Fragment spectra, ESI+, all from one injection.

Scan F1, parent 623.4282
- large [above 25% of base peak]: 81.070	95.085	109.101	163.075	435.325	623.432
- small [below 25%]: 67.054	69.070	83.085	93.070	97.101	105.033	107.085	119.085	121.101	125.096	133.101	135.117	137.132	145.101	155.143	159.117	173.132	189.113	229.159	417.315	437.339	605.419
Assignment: Losses from the precursor: H2O to 605.419. Best ion formula, uncertain: C39H59O6+. This scan alone may not settle the call. Estimated probability 0.72. Retention 467 s.

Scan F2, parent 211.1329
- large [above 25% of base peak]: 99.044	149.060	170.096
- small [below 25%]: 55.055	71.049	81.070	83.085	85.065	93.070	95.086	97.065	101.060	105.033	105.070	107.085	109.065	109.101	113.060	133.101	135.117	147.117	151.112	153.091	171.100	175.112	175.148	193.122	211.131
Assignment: Losses from the precursor: H2O to 193.122, 2 H2O to 175.112. Ion C12H19O3+, likely [M+H]+ of C12H18O3; structure open. Estimated probability 0.92. Retention 473 s.

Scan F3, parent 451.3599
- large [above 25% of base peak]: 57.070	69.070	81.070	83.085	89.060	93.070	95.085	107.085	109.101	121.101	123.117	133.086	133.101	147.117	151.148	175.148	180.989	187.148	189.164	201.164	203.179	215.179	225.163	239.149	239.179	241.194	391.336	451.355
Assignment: Fragments with one fitting formula: 109.101 C8H13+, 95.085 C7H11+, 89.060 C4H9O2+. Commonly read as 89.060 (polyethylene glycol unit), though other structures fit. Retention 479 s.

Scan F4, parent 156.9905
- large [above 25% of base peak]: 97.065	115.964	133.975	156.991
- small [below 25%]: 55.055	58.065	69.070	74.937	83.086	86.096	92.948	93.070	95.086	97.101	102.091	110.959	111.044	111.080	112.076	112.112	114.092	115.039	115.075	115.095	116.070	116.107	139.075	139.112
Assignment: Reads as inorganic or metal-containing ion. This scan alone may not settle the call. Estimated probability 0.78. Retention 491 s.

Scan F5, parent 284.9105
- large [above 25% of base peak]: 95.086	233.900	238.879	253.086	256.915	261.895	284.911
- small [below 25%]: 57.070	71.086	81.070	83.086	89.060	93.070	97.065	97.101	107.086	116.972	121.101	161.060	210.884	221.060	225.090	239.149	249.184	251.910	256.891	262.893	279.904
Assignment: Reads as inorganic or metal-containing ion. This scan alone may not settle the call. Estimated probability 0.78. Retention 489 s.

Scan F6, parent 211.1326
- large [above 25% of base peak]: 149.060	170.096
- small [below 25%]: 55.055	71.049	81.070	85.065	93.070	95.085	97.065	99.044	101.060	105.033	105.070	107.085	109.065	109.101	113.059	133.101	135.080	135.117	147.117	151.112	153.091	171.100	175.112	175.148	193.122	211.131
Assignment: Losses from the precursor: H2O to 193.122. Ion C12H19O3+, likely [M+H]+ of C12H18O3; structure open. Estimated probability 0.91. Retention 485 s.

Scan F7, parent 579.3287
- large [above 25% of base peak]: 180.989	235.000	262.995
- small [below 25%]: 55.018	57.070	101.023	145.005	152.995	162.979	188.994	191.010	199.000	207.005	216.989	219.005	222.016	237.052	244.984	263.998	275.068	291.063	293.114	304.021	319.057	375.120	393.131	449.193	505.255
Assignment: Best ion formula, uncertain: C28H52O10P+. Estimated probability 0.67. Retention 493 s.

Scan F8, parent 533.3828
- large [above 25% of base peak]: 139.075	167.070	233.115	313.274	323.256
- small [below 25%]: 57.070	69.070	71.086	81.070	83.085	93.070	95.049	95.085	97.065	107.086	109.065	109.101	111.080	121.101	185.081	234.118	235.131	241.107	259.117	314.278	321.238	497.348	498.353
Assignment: Fragments with one fitting formula: 167.070 C9H11O3+, 139.075 C8H11O2+, 95.085 C7H11+. Retention 486 s.

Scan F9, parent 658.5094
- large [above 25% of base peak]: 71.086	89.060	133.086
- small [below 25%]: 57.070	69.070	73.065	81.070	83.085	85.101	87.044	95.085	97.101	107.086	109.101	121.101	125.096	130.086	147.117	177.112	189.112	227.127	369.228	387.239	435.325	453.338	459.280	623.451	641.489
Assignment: Tentatively C13-Alcohol-10-ethoxylate, CCCCCCCCCCCCCOCCOCCOCCOCCOCCOCCOCCOCCOCCOCCO or a related isomer (C33H68O11, [M+NH4]+). Class: Organooxygen compounds. Estimated probability 0.52. Retention 458 s.
Chance of each structure for C33H68O11 [M+NH4]+: C13-Alcohol-10-ethoxylate, CCCCCCCCCCCCCOCCOCCOCCOCCOCCOCCOCCOCCOCCOCCO, p=38% | CC(C)CCCCCCCCCCOCCOCCOCCOCCOCCOCCOCCOCCOCCOCCO, p=4% | something else, p=58%

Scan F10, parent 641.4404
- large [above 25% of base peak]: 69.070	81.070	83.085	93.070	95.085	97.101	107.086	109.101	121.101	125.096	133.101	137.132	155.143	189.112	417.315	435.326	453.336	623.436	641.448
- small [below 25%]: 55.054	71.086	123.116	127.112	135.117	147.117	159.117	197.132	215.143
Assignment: Fragments with one fitting formula: 109.101 C8H13+, 107.086 C8H11+, 95.085 C7H11+. Candidate ion formulas, none certain: C39H61O7+ (95% of fragment height). Top candidate: [M+H]+ of C39H60O7. Retention 462 s.

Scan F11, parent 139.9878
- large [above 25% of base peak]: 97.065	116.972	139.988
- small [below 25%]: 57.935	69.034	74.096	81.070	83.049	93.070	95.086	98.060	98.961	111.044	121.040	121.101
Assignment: Reads as inorganic or metal-containing ion. This scan alone may not settle the call. Estimated probability 0.78. Retention 480 s.

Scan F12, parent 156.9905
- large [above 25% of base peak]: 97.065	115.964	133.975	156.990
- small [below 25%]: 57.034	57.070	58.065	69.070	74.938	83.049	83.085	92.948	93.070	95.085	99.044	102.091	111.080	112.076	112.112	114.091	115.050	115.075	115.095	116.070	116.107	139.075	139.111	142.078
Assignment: Reads as inorganic or metal-containing ion. This scan alone may not settle the call. Estimated probability 0.78. Retention 468 s.

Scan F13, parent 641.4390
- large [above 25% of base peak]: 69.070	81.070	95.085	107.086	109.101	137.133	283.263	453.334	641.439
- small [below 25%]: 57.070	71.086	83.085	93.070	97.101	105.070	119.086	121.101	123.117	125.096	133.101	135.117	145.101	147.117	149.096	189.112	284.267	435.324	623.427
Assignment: Best ion formula, uncertain: C39H61O7+. This scan alone may not settle the call. Estimated probability 0.78. Retention 495 s.

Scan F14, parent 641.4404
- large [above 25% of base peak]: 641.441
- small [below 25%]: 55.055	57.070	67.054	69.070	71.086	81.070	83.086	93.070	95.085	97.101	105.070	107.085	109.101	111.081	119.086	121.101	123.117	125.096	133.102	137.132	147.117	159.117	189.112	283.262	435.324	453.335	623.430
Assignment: Losses from the precursor: H2O to 623.430. Best ion formula, uncertain: C39H61O7+. This scan alone may not settle the call. Estimated probability 0.85. Retention 484 s.

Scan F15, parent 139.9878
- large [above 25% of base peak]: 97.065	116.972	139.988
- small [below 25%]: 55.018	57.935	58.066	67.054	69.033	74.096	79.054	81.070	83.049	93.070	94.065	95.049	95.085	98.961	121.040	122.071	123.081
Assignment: Reads as inorganic or metal-containing ion. This scan alone may not settle the call. Estimated probability 0.78. Retention 459 s.

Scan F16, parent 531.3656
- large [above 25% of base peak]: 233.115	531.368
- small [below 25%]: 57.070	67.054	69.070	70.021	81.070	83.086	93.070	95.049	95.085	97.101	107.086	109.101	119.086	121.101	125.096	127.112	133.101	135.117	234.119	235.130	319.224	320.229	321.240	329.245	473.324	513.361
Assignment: Best ion formula, uncertain: C27H56KO7+. Another ion of the same compound would help confirm this. Retention 474 s.

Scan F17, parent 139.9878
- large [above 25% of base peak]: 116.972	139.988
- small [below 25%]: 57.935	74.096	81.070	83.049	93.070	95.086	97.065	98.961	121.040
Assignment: Reads as inorganic or metal-containing ion. This scan alone may not settle the call. Estimated probability 0.78. Retention 491 s.

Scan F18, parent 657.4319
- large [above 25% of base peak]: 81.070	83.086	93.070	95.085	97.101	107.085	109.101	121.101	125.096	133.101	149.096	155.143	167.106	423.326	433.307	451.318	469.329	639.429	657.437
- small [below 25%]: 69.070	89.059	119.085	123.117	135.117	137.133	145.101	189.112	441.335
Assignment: Fragments with one fitting formula: 107.085 C8H11+, 95.085 C7H11+, 81.070 C6H9+. Candidate ion formulas, none certain: C37H62NaO8+ (95% of fragment height). Retention 476 s.

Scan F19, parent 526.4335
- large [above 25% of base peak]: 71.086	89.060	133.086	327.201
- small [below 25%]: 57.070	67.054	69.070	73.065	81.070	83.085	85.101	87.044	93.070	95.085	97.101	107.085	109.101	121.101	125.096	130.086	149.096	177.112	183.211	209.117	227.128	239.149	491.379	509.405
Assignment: Tentatively CCCCCCCCCCCCCOCCOCCOCCOCCOCCOCCOCCO or a related isomer (C27H56O8, [M+NH4]+). Class: Organooxygen compounds. Estimated probability 0.66. Retention 461 s.
Chance of each structure for C27H56O8 [M+NH4]+: CCCCCCCCCCCCCOCCOCCOCCOCCOCCOCCOCCO, p=66% | CC(C)CCCCCCCCCCOCCOCCOCCOCCOCCOCCOCCO, p=4% | something else, p=30%

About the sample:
Source given for the study: built environment
MS platform: Q Exactive
Extract: 50% ethanol
Method: C18 positive ESI Q Exactive Plus
Dataset: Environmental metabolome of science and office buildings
